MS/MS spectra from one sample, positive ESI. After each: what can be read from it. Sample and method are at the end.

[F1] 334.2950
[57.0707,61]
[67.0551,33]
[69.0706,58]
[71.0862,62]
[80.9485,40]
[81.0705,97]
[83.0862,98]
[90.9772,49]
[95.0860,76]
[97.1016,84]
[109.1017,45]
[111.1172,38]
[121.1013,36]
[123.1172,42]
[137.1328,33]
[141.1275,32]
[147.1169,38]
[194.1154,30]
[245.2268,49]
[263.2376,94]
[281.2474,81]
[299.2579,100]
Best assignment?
The ion is C18H40NO4+. Likely class: Fatty Acyls. Confidence 1.00. Retention time: 5.1 min.
Peak assignments: 263.2376 = C18H31O+; 245.2268 = C18H29+; 147.1169 = C11H15+; 141.1275 = C9H17O+; 137.1328 = C10H17+; 123.1172 = C9H15+; 121.1013 = C9H13+; 111.1172 = C8H15+; 109.1017 = C8H13+; 97.1016 = C7H13+; 95.0860 = C7H11+; 83.0862 = C6H11+; 81.0705 = C6H9+; 71.0862 = C5H11+; 69.0706 = C5H9+; 67.0551 = C5H7+; 57.0707 = C4H9+

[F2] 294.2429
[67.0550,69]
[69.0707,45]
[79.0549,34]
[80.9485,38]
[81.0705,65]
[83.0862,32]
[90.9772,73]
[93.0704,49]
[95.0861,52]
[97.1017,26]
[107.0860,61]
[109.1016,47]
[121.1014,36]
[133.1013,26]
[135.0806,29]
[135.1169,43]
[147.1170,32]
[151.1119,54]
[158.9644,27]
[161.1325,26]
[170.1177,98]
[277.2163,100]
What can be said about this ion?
Tentatively the lipid FA 18:3;O amide (C18H31NO2, [M+H]+). Confidence 0.85. Retention time: 5.1 min.
Peak assignments: 277.2163 = C18H29O2+; 170.1177 = C9H16NO2+; 161.1325 = C12H17+; 151.1119 = C10H15O+; 147.1170 = C11H15+; 135.1169 = C10H15+; 135.0806 = C9H11O+; 133.1013 = C10H13+; 121.1014 = C9H13+; 109.1016 = C8H13+; 107.0860 = C8H11+; 97.1017 = C7H13+; 95.0861 = C7H11+; 93.0704 = C7H9+; 83.0862 = C6H11+; 81.0705 = C6H9+; 79.0549 = C6H7+; 69.0707 = C5H9+; 67.0550 = C5H7+

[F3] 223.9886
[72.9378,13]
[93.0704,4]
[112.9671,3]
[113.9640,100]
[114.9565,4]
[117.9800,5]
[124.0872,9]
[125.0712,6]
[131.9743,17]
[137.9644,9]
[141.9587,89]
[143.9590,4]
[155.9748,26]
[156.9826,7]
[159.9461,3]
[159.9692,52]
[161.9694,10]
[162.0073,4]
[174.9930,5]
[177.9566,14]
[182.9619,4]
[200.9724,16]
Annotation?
Reads as inorganic or metal-containing ion. Confidence 0.80. Retention time: 5.1 min.

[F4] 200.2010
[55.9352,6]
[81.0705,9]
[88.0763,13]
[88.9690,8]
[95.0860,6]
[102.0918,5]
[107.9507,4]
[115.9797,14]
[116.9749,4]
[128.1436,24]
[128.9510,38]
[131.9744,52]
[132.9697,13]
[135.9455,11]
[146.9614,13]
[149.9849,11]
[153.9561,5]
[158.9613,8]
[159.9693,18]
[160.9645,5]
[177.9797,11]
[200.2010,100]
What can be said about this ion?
C12H26NO+; most likely C12H25NO as [M+H]+. No structure assigned. Much of the strong signal is not assigned to this ion. Retention time: 5.2 min.

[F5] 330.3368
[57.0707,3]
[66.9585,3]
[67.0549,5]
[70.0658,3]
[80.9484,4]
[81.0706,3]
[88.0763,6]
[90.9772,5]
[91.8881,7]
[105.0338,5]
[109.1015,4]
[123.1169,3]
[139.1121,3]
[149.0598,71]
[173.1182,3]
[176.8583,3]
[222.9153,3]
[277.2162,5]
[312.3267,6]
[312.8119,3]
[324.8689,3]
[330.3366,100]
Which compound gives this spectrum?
C20H44NO2+; most likely C20H40O2 as [M+NH4]+. No structure assigned. Retention time: 5.2 min.

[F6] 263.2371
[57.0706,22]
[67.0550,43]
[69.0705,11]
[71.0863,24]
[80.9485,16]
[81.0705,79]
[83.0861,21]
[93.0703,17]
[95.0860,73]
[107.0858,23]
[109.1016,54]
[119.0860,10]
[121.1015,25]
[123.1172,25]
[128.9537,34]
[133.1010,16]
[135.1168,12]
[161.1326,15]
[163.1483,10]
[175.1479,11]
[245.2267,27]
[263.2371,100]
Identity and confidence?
The ion is C18H31O+. Likely class: Fatty Acyls. Confidence 1.00. Retention time: 5.2 min.
Peak assignments: 263.2371 = C18H31O+ (precursor); 245.2267 = C18H29+; 175.1479 = C13H19+; 163.1483 = C12H19+; 161.1326 = C12H17+; 135.1168 = C10H15+; 133.1010 = C10H13+; 123.1172 = C9H15+; 121.1015 = C9H13+; 119.0860 = C9H11+; 109.1016 = C8H13+; 107.0858 = C8H11+; 95.0860 = C7H11+; 93.0703 = C7H9+; 83.0861 = C6H11+; 81.0705 = C6H9+; 71.0863 = C5H11+; 69.0705 = C5H9+; 67.0550 = C5H7+; 57.0706 = C4H9+

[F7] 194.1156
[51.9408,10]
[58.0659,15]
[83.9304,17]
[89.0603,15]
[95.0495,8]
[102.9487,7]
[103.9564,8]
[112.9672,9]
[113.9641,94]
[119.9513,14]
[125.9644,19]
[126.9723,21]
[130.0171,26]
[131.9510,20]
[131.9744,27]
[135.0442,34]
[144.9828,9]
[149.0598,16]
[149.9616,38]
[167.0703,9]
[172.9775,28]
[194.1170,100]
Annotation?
Reads as inorganic or metal-containing ion. A better scan would help confirm this. Confidence 0.78. Retention time: 5.1 min.

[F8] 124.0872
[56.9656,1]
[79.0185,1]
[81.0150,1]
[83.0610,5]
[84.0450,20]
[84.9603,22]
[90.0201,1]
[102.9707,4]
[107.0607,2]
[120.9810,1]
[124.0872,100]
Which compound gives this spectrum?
Ion formula probably C6H10N3+. A better scan would help confirm this. Retention time: 5.2 min.

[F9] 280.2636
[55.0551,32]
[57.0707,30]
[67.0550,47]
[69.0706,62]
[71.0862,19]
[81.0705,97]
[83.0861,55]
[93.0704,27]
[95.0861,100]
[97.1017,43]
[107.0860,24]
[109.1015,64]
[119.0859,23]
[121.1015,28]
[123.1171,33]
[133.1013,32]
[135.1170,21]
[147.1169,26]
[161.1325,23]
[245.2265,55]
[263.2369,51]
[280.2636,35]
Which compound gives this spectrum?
Tentatively the lipid FA 18:2 amide (C18H33NO, [M+H]+). Confidence 0.66. Retention time: 5.2 min.
Peak assignments: 280.2636 = C18H34NO+ (precursor); 263.2369 = C18H31O+; 245.2265 = C18H29+; 147.1169 = C11H15+; 135.1170 = C10H15+; 133.1013 = C10H13+; 123.1171 = C9H15+; 121.1015 = C9H13+; 119.0859 = C9H11+; 109.1015 = C8H13+; 107.0860 = C8H11+; 97.1017 = C7H13+; 95.0861 = C7H11+; 93.0704 = C7H9+; 83.0861 = C6H11+; 81.0705 = C6H9+; 71.0862 = C5H11+; 69.0706 = C5H9+; 67.0550 = C5H7+; 57.0707 = C4H9+; 55.0551 = C4H7+

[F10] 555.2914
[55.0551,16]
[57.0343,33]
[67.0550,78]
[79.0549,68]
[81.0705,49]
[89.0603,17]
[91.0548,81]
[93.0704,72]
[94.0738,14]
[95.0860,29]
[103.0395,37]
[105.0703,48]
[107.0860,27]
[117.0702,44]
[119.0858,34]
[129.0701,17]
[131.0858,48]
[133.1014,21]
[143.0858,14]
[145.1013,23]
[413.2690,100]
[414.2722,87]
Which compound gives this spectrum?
Small ions: 145.1013 C11H13+, 143.0858 C11H11+, 133.1014 C10H13+, 131.0858 C10H11+, 129.0701 C10H9+, 119.0858 C9H11+, 117.0702 C9H9+, 107.0860 C8H11+, 105.0703 C8H9+, 103.0395 C4H7O3+, 95.0860 C7H11+, 93.0704 C7H9+, 91.0548 C7H7+, 89.0603 C4H9O2+, 81.0705 C6H9+, 79.0549 C6H7+. Candidate ion formulas, none certain: C27H43N2O10+ 0.45. Retention time: 5.2 min.

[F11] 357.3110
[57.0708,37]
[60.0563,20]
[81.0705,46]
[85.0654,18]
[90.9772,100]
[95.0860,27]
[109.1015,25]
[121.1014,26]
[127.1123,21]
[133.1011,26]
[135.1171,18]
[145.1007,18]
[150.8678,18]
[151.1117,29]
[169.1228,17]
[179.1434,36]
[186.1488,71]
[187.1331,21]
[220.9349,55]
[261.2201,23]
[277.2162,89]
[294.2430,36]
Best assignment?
Ion formula probably C20H41N2O3+. A better scan would help confirm this. Confidence 0.73. Retention time: 5.1 min.
Peak assignments: 294.2430 = C18H32NO2+; 187.1331 = C10H19O3+; 186.1488 = C10H20NO2+; 179.1434 = C12H19O+; 169.1228 = C10H17O2+; 151.1117 = C10H15O+; 145.1007 = C11H13+; 135.1171 = C10H15+; 133.1011 = C10H13+; 127.1123 = C8H15O+; 121.1014 = C9H13+; 109.1015 = C8H13+; 95.0860 = C7H11+; 85.0654 = C5H9O+; 81.0705 = C6H9+; 57.0708 = C4H9+

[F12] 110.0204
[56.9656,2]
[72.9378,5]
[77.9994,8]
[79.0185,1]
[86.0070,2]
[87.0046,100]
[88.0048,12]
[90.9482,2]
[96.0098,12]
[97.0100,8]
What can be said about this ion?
Likely magnesium adduct ion: MgC2H4N3O+. A better scan would help confirm this. Confidence 0.89. Retention time: 5.2 min.

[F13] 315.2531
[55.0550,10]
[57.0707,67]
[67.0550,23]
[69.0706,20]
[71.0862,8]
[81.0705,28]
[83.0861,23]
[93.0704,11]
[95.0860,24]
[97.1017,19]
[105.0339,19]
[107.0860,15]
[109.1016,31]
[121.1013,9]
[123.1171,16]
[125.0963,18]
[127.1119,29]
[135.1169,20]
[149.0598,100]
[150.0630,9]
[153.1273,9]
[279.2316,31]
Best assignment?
The ion is C18H35O4+. Confidence 1.00. Retention time: 5.1 min.
Peak assignments: 153.1273 = C10H17O+; 135.1169 = C10H15+; 127.1119 = C8H15O+; 125.0963 = C8H13O+; 123.1171 = C9H15+; 121.1013 = C9H13+; 109.1016 = C8H13+; 107.0860 = C8H11+; 105.0339 = C7H5O+; 97.1017 = C7H13+; 95.0860 = C7H11+; 93.0704 = C7H9+; 83.0861 = C6H11+; 81.0705 = C6H9+; 71.0862 = C5H11+; 69.0706 = C5H9+; 67.0550 = C5H7+; 57.0707 = C4H9+; 55.0550 = C4H7+

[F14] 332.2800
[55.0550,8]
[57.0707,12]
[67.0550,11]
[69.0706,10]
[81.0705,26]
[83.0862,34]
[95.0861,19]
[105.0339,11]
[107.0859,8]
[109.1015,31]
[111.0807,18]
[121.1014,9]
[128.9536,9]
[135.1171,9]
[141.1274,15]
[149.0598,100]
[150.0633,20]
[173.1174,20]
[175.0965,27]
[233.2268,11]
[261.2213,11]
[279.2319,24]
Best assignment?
C18H38NO4+; most likely C18H34O4 as [M+NH4]+. No structure assigned. Confidence 0.79. Retention time: 5.2 min.
Peak assignments: 279.2319 = C18H31O2+; 261.2213 = C18H29O+; 233.2268 = C17H29+; 175.0965 = C8H15O4+; 173.1174 = C9H17O3+; 141.1274 = C9H17O+; 135.1171 = C10H15+; 121.1014 = C9H13+; 111.0807 = C7H11O+; 109.1015 = C8H13+; 107.0859 = C8H11+; 105.0339 = C7H5O+; 95.0861 = C7H11+; 83.0862 = C6H11+; 81.0705 = C6H9+; 69.0706 = C5H9+; 67.0550 = C5H7+; 57.0707 = C4H9+; 55.0550 = C4H7+

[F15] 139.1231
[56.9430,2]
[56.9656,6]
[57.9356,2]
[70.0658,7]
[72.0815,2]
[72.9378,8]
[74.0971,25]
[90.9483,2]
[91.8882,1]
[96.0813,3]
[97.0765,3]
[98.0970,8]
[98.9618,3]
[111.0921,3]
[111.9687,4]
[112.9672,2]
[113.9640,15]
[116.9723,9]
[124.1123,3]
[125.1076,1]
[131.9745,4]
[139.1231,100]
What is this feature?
Ion formula probably C8H15N2+. This spectrum alone may not be enough to confirm it. Retention time: 5.3 min.

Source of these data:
Source: Homo sapiens
MS platform: Q Exactive
Study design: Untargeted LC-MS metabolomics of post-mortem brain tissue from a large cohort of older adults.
Sample metadata: material: brain tissue
Project: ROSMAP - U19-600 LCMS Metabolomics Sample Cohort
Keywords: brain
